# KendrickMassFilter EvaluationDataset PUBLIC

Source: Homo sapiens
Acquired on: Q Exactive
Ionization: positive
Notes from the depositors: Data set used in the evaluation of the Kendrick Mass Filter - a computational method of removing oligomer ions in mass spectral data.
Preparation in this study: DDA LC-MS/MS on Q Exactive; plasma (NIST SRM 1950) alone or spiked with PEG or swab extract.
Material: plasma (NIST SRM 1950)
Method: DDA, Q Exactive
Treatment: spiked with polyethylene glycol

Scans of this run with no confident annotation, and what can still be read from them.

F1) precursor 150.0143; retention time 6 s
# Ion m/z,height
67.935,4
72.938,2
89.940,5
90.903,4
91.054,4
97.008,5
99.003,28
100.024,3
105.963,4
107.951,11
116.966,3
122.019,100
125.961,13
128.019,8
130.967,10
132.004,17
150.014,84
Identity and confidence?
Precursor loses H2O to 132.004, CO to 122.019.

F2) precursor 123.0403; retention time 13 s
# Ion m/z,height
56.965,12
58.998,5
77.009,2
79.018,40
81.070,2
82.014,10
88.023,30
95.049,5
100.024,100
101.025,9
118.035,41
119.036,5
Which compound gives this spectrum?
Likely magnesium adduct ion: MgC4H7N2O+.

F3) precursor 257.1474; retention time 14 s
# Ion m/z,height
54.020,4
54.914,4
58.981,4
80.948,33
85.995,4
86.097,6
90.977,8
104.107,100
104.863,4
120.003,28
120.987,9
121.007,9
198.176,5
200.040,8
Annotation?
Low-mass fragments fit 104.107 C5H14NO+, 86.097 C5H12N+. Often a marker: 104.107 (choline); isomers are possible.

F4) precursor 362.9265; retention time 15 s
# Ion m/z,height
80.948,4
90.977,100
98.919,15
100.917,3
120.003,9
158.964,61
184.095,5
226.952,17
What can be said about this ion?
Reads as inorganic or metal-containing ion.

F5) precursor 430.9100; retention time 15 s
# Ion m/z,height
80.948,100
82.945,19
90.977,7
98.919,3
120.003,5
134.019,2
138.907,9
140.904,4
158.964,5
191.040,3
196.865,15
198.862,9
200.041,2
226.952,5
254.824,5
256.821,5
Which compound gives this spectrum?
Reads as inorganic or metal-containing ion.

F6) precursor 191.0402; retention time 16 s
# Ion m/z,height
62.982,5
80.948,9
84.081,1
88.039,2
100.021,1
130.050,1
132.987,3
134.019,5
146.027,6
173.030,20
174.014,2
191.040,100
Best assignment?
Precursor loses H2O to 173.030.

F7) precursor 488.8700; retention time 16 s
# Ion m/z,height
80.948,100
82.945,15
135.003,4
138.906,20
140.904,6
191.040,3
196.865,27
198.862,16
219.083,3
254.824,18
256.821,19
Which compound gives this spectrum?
Reads as inorganic or metal-containing ion.

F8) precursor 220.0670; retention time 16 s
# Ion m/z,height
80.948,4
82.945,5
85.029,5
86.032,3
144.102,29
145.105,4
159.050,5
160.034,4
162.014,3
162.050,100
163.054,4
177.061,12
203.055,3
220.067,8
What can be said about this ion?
Precursor loses HNCO to 177.061.

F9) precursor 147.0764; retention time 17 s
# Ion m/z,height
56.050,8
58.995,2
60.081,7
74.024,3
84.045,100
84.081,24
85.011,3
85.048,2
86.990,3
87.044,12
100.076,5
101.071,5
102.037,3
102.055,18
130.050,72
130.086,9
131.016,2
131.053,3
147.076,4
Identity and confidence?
Assigned ions: 130.050 C5H8NO3+, 102.055 C4H8NO2+, 84.045 C4H6NO+. Likely Glutamine, NC(=O)CCC(N)C(=O)O (C5H10N2O3, [M+H]+).
Ranked candidates for C5H10N2O3 [M+H]+: 0.88 Glutamine, NC(=O)CCC(N)C(=O)O | 0.12 not listed

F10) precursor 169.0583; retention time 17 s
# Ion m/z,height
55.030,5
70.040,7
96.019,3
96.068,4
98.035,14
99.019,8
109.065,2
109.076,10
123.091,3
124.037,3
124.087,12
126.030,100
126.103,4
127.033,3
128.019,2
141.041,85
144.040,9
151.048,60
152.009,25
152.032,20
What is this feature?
Peaks explained: 152.032 C5H7NNaO3+, 151.048 C5H8N2NaO2+, 99.019 C3H3N2O2+, 55.030 C2H3N2+. The ion is C5H10N2NaO3+.

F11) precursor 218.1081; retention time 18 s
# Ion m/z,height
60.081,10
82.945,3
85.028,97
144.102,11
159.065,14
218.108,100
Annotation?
Low-mass fragments fit 144.102 C7H14NO2+.

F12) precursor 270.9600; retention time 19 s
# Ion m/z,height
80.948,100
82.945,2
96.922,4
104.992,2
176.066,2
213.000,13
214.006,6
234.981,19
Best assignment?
Reads as inorganic or metal-containing ion.

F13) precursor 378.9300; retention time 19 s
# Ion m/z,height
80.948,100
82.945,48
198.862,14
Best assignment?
Reads as inorganic or metal-containing ion.

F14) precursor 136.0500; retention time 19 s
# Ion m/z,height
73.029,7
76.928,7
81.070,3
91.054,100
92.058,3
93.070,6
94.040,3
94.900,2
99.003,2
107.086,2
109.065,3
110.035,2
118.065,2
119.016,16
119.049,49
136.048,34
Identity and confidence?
Low-mass fragments fit 91.054 C7H7+, 73.029 C3H5O2+. Often a marker: 91.054 (benzyl or tropylium); isomers are possible.

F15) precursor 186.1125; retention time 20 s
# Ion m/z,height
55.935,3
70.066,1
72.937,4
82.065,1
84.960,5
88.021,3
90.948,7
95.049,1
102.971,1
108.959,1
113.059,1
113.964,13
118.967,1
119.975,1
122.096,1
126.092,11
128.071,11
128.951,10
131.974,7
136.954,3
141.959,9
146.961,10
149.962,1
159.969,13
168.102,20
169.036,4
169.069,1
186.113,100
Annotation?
Fragments: 168.102 C9H14NO2+, 128.071 C6H10NO2+. C9H16NO3+; most likely C9H15NO3 as [M+H]+. No structure assigned.
